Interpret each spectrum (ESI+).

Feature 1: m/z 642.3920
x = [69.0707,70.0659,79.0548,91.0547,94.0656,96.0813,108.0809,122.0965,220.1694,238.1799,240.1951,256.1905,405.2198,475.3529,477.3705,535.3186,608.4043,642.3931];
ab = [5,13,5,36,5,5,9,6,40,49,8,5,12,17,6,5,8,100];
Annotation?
Neutral losses: H2S to 608.4043. Low-mass fragments fit 108.0809 C7H10N+, 91.0547 C7H7+, 70.0659 C4H8N+. Formula candidates: C37H57NO6P+ (96% of fragment height). Collision energy 27.5.

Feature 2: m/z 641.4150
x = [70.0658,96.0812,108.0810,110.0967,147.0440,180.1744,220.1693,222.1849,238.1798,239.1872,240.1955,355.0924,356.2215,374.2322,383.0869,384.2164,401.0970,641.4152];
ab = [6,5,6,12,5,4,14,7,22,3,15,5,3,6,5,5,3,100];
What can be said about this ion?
Low-mass fragments fit 110.0967 C7H12N+, 108.0810 C7H10N+, 70.0658 C4H8N+. Formula candidates: C37H57N2O7+ (87% of fragment height). Collision energy 27.5.

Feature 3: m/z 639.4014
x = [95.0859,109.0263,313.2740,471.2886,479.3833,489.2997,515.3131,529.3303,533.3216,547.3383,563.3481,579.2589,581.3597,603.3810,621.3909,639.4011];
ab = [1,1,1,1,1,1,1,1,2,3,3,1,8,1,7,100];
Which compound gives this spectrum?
Neutral losses: H2O to 621.3909. Low-mass fragments fit 95.0859 C7H11+. Collision energy 27.5.

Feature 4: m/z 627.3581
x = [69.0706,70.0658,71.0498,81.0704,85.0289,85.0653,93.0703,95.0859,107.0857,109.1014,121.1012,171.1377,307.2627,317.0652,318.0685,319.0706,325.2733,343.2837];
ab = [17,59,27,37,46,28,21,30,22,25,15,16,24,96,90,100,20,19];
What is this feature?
Low-mass fragments fit 85.0289 C4H5O2+, 81.0704 C6H9+, 70.0658 C4H8N+. Collision energy 27.5.

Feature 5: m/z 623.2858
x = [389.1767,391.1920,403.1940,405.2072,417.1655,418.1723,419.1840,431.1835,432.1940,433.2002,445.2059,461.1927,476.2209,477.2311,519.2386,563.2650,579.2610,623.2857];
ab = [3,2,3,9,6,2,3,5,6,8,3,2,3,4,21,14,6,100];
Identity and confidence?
Neutral losses: C2H4O2 to 563.2650, C6H10O4 to 477.2311. Fragments: 563.2650 C34H35N4O4+, 519.2386 C32H31N4O3+. Best ion formula, uncertain: C36H39N4O6+. Collision energy 27.5.

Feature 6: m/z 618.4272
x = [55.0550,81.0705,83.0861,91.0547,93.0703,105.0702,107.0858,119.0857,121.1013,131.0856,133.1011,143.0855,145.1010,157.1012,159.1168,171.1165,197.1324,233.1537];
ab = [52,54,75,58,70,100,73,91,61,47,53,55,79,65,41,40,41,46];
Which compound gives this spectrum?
Low-mass fragments fit 145.1010 C11H13+, 119.0857 C9H11+, 105.0702 C8H9+. Formula candidates: C36H61NO5P+ (100% of fragment height). Collision energy 27.5.

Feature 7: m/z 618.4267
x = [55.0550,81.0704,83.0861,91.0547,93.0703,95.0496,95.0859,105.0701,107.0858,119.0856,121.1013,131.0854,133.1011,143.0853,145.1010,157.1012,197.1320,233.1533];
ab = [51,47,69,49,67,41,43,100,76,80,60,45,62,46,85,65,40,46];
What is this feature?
Low-mass fragments fit 145.1010 C11H13+, 119.0856 C9H11+, 105.0701 C8H9+. Formula candidates: C38H56N3O4+ (96% of fragment height). Collision energy 27.5.

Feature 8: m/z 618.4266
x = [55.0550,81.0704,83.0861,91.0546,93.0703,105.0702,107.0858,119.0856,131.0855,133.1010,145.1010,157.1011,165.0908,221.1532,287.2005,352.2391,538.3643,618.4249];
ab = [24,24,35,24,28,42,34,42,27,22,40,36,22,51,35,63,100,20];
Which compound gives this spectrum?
Low-mass fragments fit 145.1010 C11H13+, 119.0856 C9H11+, 105.0702 C8H9+. Formula candidates: C36H61NO5P+ (100% of fragment height). Collision energy 27.5.

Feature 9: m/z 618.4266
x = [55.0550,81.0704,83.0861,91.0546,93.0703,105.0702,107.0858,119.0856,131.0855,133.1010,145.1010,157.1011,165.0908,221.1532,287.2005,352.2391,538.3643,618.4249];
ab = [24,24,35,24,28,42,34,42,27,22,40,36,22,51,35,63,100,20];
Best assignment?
Low-mass fragments fit 145.1010 C11H13+, 119.0856 C9H11+, 105.0702 C8H9+. Formula candidates: C36H61NO5P+ (100% of fragment height). Collision energy 27.5.

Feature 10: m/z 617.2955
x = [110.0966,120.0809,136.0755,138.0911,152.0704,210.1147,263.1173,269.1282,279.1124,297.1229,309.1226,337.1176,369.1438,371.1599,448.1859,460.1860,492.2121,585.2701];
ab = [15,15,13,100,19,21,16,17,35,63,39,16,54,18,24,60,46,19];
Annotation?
Neutral losses: CH4O to 585.2701. Low-mass fragments fit 120.0809 C8H10N+, 110.0966 C7H12N+. Collision energy 27.5.

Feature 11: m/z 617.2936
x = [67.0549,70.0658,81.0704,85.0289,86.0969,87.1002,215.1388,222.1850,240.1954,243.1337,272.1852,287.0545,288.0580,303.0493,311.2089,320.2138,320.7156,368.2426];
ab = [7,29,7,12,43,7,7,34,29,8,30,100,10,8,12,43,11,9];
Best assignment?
Low-mass fragments fit 86.0969 C5H12N+, 85.0289 C4H5O2+, 70.0658 C4H8N+. Collision energy 27.5.

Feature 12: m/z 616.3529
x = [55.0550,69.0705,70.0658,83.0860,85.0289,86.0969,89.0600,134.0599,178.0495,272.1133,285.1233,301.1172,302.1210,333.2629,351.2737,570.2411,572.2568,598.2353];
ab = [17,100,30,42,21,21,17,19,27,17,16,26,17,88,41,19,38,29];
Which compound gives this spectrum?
Low-mass fragments fit 83.0860 C6H11+, 70.0658 C4H8N+, 69.0705 C5H9+. Formula candidates: C27H54NO14+ (81% of fragment height). Collision energy 27.5.

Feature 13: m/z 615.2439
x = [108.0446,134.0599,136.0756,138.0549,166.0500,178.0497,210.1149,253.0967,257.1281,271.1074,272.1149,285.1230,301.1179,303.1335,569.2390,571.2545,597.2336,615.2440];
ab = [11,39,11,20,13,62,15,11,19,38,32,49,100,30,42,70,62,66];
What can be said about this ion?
Neutral losses: H2O to 597.2336, CO2 to 571.2545, CH2O2 to 569.2390. Ion C33H35N4O8+, likely [M+H]+ of C33H34N4O8; structure open. Likely class: Tetrapyrroles and derivatives. Collision energy 27.5.

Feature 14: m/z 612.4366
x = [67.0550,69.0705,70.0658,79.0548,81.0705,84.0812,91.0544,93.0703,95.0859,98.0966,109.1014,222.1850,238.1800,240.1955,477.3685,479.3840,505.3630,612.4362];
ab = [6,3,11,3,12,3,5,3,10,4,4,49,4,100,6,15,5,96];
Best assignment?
Low-mass fragments fit 95.0859 C7H11+, 81.0705 C6H9+, 70.0658 C4H8N+. Formula candidates: C36H58N3O5+ (100% of fragment height). Collision energy 27.5.

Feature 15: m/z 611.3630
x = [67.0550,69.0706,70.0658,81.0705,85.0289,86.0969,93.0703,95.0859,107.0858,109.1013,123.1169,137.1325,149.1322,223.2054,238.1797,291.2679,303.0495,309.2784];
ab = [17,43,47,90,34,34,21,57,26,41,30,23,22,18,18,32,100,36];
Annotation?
Low-mass fragments fit 95.0859 C7H11+, 81.0705 C6H9+, 70.0658 C4H8N+. Collision energy 27.5.

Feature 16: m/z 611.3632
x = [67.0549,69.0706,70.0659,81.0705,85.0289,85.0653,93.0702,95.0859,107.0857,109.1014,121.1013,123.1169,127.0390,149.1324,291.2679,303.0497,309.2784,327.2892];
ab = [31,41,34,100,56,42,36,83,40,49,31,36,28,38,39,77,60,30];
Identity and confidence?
Low-mass fragments fit 95.0859 C7H11+, 85.0289 C4H5O2+, 81.0705 C6H9+. Collision energy 27.5.

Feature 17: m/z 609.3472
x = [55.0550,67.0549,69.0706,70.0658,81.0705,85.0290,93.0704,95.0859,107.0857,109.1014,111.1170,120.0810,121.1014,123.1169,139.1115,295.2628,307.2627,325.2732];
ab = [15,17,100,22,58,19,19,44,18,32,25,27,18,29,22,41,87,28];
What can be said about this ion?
Low-mass fragments fit 95.0859 C7H11+, 81.0705 C6H9+, 69.0706 C5H9+. Collision energy 27.5.

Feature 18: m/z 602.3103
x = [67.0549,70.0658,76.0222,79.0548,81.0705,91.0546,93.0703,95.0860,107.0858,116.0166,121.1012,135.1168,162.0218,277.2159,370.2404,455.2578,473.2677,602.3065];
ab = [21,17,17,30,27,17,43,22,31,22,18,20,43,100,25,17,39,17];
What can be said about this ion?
Neutral losses: C5H7NO3 to 473.2677. Ion C28H48N3O9S+, likely [M+H]+ of C28H47N3O9S; structure open. Likely class: Carboxylic acids and derivatives. Collision energy 27.5.

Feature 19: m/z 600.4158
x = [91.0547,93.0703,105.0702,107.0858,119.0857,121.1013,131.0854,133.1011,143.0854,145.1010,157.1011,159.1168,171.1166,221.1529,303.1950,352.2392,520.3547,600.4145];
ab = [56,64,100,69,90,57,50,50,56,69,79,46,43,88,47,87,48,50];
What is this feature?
Low-mass fragments fit 157.1011 C12H13+, 119.0857 C9H11+, 105.0702 C8H9+. Formula candidates: C36H59NO4P+ (100% of fragment height). Collision energy 27.5.

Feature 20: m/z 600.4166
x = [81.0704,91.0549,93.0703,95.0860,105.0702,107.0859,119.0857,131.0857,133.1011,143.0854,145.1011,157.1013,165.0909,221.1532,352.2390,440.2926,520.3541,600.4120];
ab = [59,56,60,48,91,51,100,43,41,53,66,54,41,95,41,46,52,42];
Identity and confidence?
Low-mass fragments fit 145.1011 C11H13+, 119.0857 C9H11+, 105.0702 C8H9+. Formula candidates: C36H59NO4P+ (100% of fragment height). Collision energy 27.5.

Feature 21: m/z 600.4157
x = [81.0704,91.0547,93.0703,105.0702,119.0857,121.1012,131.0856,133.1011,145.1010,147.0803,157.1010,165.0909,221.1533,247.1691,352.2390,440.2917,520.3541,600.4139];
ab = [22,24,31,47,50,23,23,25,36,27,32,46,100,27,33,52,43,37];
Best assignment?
Low-mass fragments fit 145.1010 C11H13+, 119.0857 C9H11+, 105.0702 C8H9+. Formula candidates: C36H59NO4P+ (100% of fragment height). Collision energy 27.5.

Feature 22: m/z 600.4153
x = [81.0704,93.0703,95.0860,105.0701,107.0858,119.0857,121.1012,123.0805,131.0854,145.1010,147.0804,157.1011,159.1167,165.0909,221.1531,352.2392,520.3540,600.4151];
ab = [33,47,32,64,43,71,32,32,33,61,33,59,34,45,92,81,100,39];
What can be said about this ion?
Low-mass fragments fit 145.1010 C11H13+, 119.0857 C9H11+, 105.0701 C8H9+. Collision energy 27.5.

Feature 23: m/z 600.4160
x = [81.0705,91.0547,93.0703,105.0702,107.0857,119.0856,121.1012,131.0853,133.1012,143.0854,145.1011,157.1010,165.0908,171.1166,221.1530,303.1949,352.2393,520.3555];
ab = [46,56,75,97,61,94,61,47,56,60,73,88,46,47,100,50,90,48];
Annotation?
Low-mass fragments fit 157.1010 C12H13+, 119.0856 C9H11+, 105.0702 C8H9+. Formula candidates: C36H59NO4P+ (100% of fragment height). Collision energy 27.5.

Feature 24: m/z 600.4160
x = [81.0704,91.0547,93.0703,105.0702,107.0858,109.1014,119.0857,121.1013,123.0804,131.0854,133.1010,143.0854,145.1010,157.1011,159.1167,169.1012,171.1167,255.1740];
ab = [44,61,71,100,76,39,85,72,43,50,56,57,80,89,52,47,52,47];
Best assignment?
Low-mass fragments fit 157.1011 C12H13+, 119.0857 C9H11+, 105.0702 C8H9+. Formula candidates: C36H59NO4P+ (100% of fragment height). Collision energy 27.5.

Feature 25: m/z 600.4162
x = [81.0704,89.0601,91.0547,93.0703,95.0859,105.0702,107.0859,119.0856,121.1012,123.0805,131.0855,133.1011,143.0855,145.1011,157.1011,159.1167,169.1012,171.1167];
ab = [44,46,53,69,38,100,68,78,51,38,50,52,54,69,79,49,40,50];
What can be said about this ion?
Low-mass fragments fit 157.1011 C12H13+, 119.0856 C9H11+, 105.0702 C8H9+. Collision energy 27.5.

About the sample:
Source given for the study: Carica papaya
Mass spectrometer: Q Exactive
Title: Reference metabolome of Carica papaya, several tissues, redundant spectra removed
